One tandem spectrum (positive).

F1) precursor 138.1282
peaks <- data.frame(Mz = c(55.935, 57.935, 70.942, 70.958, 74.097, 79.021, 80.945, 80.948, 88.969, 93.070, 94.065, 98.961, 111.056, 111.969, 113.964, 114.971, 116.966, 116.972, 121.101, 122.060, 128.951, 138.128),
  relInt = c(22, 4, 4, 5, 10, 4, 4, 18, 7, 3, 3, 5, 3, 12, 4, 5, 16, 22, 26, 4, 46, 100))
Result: Best ion formula, uncertain: C9H16N+. A better scan would help confirm this. Elutes at 0.5 min.

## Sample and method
Sample origin: Homo sapiens
MS platform: Q Exactive
Study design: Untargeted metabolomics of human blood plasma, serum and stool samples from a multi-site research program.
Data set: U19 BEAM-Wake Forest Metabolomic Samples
Tags: Serum, Plasma, Fecal
